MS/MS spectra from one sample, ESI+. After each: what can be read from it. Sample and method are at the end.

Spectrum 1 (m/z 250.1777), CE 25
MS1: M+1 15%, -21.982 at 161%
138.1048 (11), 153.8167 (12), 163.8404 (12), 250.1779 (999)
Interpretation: Composition C13H25NNaO2+; not identified further. Another ion of the same compound would help confirm this. tR 187 s.

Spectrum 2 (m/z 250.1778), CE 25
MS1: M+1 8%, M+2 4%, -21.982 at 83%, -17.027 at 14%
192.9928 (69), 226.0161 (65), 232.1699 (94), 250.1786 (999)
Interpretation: Composition C13H25NNaO2+; not identified further. Another ion of the same compound would help confirm this. tR 202 s.

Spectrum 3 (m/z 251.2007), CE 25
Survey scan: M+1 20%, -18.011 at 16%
99.0811 (160, C6H11O+ (loss of C10H16O)), 113.0964 (212, C7H13O+ (loss of C9H14O)), 119.0858 (146, C9H11+ (loss of C7H16O2)), 121.1017 (253, C9H13+ (loss of C7H14O2)), 127.1119 (175, C8H15O+ (loss of C8H12O)), 133.1020 (169, C10H13+ (loss of C6H14O2)), 135.0807 (177, C9H11O+ (loss of C7H16O)), 135.1167 (159, C10H15+ (loss of C6H12O2)), 159.1170 (159), 215.1791 (304), 223.9771 (312), 233.1904 (256, C16H25O+ (loss of H2O)), 241.9879 (913), 251.2011 (999, precursor)
Interpretation: Composition C16H27O2+; not identified further. tR 207 s.

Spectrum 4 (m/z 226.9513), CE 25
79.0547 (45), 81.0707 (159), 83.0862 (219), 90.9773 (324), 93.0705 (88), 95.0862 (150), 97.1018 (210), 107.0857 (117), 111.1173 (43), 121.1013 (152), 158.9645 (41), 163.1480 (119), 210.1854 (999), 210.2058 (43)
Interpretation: Likely salt cluster ion: C3HO4F3Na3+. A better scan would help confirm this. The spectrum may be mixed. tR 194 s.

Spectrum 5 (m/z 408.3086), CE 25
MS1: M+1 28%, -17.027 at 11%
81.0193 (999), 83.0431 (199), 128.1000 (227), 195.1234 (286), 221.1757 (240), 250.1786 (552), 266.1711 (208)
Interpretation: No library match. Candidate ion formulas, none certain: C22H43NNaO4+, score 0.29. tR 196 s.

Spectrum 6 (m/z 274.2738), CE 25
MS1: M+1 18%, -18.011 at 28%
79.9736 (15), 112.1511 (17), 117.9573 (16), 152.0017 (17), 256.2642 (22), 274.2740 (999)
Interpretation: Ion formula probably C16H36NO2+. tR 192 s.

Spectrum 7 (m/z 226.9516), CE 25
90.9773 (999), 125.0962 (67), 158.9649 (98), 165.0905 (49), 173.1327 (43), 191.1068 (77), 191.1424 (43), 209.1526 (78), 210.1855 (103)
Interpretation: Likely salt cluster ion: C3HO4F3Na3+. tR 202 s.

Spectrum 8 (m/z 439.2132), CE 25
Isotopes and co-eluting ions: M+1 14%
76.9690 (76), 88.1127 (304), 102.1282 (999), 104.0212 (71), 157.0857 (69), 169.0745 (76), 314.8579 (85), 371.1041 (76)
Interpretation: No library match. No confident formula. Fragments with one fitting formula: 102.1282 C6H16N+, 88.1127 C5H14N+. tR 190 s.

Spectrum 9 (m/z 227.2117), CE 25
81.0706 (153, C6H9+ (loss of C7H18N2O)), 83.0862 (233, C6H11+ (loss of C7H16N2O)), 90.9773 (280), 93.0705 (69, C7H9+ (loss of C6H18N2O)), 95.0861 (136, C7H11+ (loss of C6H16N2O)), 97.0653 (40, C6H9O+ (loss of C7H18N2)), 97.1017 (201, C7H13+ (loss of C6H14N2O)), 107.0860 (85, C8H11+ (loss of C5H16N2O)), 109.1015 (42, C8H13+ (loss of C5H14N2O)), 121.1014 (128, C9H13+ (loss of C4H14N2O)), 158.9645 (40), 163.1488 (85, C12H19+ (loss of CH8N2O)), 210.1853 (999, C13H24NO+ (loss of NH3)), 227.2130 (97, precursor)
Interpretation: Ion C13H27N2O+, likely [M+H]+ of C13H26N2O; structure open. The spectrum may be mixed. tR 189 s.

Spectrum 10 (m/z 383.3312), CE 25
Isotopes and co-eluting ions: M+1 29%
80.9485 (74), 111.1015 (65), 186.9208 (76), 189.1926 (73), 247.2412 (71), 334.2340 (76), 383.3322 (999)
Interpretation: Ion formula probably C27H43O+. A better scan would help confirm this. tR 199 s.

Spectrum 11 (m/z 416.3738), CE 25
88.0761 (431, C4H10NO+), 112.0183 (85), 119.0858 (999, C9H11+), 120.0893 (610), 311.2959 (89, C20H39O2+ (loss of C4H11NO2)), 416.3747 (828, precursor)
Interpretation: Ion formula probably C24H50NO4+. The spectrum may be mixed. tR 185 s.
Possible structures for C24H46O4 [M+NH4]+ (probability): 26% Dilauroyl peroxide, CCCCCCCCCCCC(=O)OOC(=O)CCCCCCCCCCC; 74% something else

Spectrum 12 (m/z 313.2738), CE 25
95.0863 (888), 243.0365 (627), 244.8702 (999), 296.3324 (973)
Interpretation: Ion formula probably C19H37O3+. Much of the strong signal is not assigned to this ion. The spectrum may be mixed. tR 205 s.

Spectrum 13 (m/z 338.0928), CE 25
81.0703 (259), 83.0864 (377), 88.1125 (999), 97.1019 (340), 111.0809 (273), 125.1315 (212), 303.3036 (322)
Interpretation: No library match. No confident formula. Fragments with one fitting formula: 111.0809 C7H11O+, 97.1019 C7H13+, 88.1125 C5H14N+, 83.0864 C6H11+, 81.0703 C6H9+. The spectrum may be mixed. tR 204 s.

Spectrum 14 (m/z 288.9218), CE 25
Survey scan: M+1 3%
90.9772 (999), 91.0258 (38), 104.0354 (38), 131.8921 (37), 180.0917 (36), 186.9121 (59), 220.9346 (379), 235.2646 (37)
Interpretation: Likely inorganic or metal-containing ion. tR 192 s.

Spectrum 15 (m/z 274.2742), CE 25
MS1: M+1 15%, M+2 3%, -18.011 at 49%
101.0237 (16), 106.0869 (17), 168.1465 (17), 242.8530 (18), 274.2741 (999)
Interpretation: Ion formula probably C16H36NO2+. tR 200 s.

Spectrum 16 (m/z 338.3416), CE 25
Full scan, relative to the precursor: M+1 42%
75.0977 (137), 83.0861 (360, C6H11+), 88.1126 (573, C5H14N+), 95.0860 (164, C7H11+), 97.1019 (260, C7H13+), 100.0759 (164, C5H10NO+), 111.1180 (165, C8H15+), 149.1328 (155, C11H17+ (loss of C11H27NO)), 160.8394 (140), 191.1785 (166), 303.3040 (311), 321.3144 (415), 338.3426 (999, precursor)
Interpretation: Likely the lipid FA 22:1 amide (C22H43NO, [M+H]+). tR 192 s.

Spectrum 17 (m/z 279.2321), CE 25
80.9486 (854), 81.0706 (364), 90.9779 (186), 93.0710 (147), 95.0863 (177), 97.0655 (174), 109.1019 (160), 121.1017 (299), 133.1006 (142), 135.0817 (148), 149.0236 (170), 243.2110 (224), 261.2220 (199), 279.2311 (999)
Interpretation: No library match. No confident formula. Fragments with one fitting formula: 121.1017 C9H13+, 109.1019 C8H13+, 97.0655 C6H9O+, 95.0863 C7H11+, 81.0706 C6H9+. The spectrum may be mixed. tR 202 s.

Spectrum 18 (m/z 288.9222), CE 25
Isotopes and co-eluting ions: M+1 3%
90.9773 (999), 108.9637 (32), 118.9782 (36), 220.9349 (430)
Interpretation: Likely inorganic or metal-containing ion. tR 207 s.

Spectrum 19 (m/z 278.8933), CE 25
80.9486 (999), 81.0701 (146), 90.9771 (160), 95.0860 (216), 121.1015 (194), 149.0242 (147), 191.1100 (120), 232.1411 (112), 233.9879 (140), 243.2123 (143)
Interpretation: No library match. No confident formula. The spectrum may be mixed. tR 206 s.

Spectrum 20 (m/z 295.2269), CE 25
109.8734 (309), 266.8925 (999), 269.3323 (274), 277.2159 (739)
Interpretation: Ion formula probably C18H31O3+. A better scan would help confirm this. Much of the strong signal is not assigned to this ion. The spectrum may be mixed. tR 199 s.

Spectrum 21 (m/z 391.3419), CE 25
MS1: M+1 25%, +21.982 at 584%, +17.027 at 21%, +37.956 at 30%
75.0449 (999, C3H7O2+), 80.8780 (233), 85.1021 (267, C6H13+), 87.0447 (263, C4H7O2+), 88.1146 (228), 89.0603 (218), 119.0707 (234, C5H11O3+), 149.0235 (637), 149.0811 (354, C6H13O4+), 178.9053 (239), 218.1333 (247), 255.8014 (233), 291.8619 (221), 297.1946 (250)
Interpretation: Ion formula probably C22H47O5+. tR 198 s.
Possible structures for C22H46O5 [M+H]+ (probability): 10% 1-(2-hydroxy-3-octoxypropoxy)-3-octoxypropan-2-ol, CCCCCCCCOCC(O)COCC(O)COCCCCCCCC; 6% 3-butoxy-2-(3-dodecoxy-2-hydroxypropoxy)propan-1-ol, CCCCCCCCCCCCOCC(O)COC(CO)COCCCC; 5% 3-(3-hexadecoxy-2-hydroxypropoxy)propane-1,2-diol, CCCCCCCCCCCCCCCCOCC(O)COCC(O)CO; 5% 3-(2-butoxy-3-dodecoxypropoxy)propane-1,2-diol, CCCCCCCCCCCCOCC(COCC(O)CO)OCCCC; 4% 3-(1-butoxy-3-dodecoxypropan-2-yl)oxypropane-1,2-diol, CCCCCCCCCCCCOCC(COCCCC)OCC(O)CO; 70% something else

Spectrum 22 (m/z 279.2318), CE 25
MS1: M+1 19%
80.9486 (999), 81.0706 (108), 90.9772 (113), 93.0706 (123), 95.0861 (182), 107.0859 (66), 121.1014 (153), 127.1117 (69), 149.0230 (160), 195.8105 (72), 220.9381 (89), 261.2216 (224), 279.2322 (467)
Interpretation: Composition C18H31O2+; not identified further. A better scan would help confirm this. tR 193 s.

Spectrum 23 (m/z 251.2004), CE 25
81.0705 (215, C6H9+ (loss of C10H18O2)), 95.0860 (245, C7H11+ (loss of C9H16O2)), 97.0651 (221, C6H9O+ (loss of C10H18O)), 119.0856 (252, C9H11+ (loss of C7H16O2)), 121.1014 (247, C9H13+ (loss of C7H14O2)), 133.1012 (212, C10H13+ (loss of C6H14O2)), 135.0804 (198, C9H11O+ (loss of C7H16O)), 135.1170 (186, C10H15+ (loss of C6H12O2)), 145.1014 (187), 215.1792 (388), 223.9773 (331), 233.1899 (258), 241.9873 (999), 251.2018 (760, precursor)
Interpretation: Composition C16H27O2+; not identified further. The spectrum may be mixed. tR 190 s.

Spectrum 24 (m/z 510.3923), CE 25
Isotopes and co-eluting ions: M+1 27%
86.0969 (42, C5H12N+), 89.0601 (111), 104.1075 (999, C5H14NO+), 133.0862 (49), 147.9291 (47), 156.9955 (48), 167.9792 (65), 184.0735 (123, C5H15NO4P+), 202.1726 (45), 258.8309 (48), 449.2464 (68), 510.3951 (292, precursor)
Interpretation: Ion C26H57NO6P+, likely [M+H]+ of C26H56NO6P; structure open. Class: Glycerophospholipids. tR 194 s.

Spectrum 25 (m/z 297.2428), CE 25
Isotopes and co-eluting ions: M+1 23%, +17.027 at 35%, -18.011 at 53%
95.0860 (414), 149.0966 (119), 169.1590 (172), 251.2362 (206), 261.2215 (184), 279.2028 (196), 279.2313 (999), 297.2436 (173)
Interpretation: Ion C18H33O3+, likely [M+H]+ of C18H32O3; structure open. tR 203 s.

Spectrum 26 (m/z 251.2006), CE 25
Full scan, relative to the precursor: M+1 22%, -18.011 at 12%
93.0702 (150, C7H9+ (loss of C9H18O2)), 95.0859 (233, C7H11+ (loss of C9H16O2)), 107.0858 (214, C8H11+ (loss of C8H16O2)), 121.1015 (255, C9H13+ (loss of C7H14O2)), 127.1120 (185, C8H15O+ (loss of C8H12O)), 133.1013 (152, C10H13+ (loss of C6H14O2)), 135.0806 (185, C9H11O+ (loss of C7H16O)), 135.1171 (167, C10H15+ (loss of C6H12O2)), 147.1168 (143, C11H15+ (loss of C5H12O2)), 215.1801 (281, C16H23+ (loss of 2 H2O)), 223.9772 (226), 233.1902 (240, C16H25O+ (loss of H2O)), 241.9876 (794), 251.2012 (999, precursor)
Interpretation: Composition C16H27O2+; not identified further. tR 198 s.

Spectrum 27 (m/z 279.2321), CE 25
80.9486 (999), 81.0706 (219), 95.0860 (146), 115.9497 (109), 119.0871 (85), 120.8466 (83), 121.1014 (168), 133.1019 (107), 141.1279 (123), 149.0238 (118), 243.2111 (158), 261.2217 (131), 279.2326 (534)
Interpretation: Composition C18H31O2+; not identified further. A better scan would help confirm this. The spectrum may be mixed. tR 185 s.

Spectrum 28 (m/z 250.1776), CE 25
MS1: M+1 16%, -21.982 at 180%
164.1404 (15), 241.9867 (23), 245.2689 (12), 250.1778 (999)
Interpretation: Composition C13H25NNaO2+; not identified further. Another ion of the same compound would help confirm this. tR 195 s.

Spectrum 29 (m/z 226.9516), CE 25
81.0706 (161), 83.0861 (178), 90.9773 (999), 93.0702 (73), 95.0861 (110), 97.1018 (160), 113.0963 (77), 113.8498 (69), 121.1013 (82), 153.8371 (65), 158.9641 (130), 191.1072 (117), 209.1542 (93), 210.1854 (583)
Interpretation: Likely salt cluster ion: C3HO4F3Na3+. A better scan would help confirm this. The spectrum may be mixed. tR 185 s.

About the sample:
MS platform: Thermo Q Exactive Orbitrap
Method: positive ion mode
Run type: pooled QC
Sample metadata: chromatography: Reversed phase; ACQUITY UPLC CSH C18 (150 x 2.1mm,1.7um); material: Renal cancer cells (RCC4); sample source: Renal cancer cells (RCC4) Factor Value[Ion
Dataset: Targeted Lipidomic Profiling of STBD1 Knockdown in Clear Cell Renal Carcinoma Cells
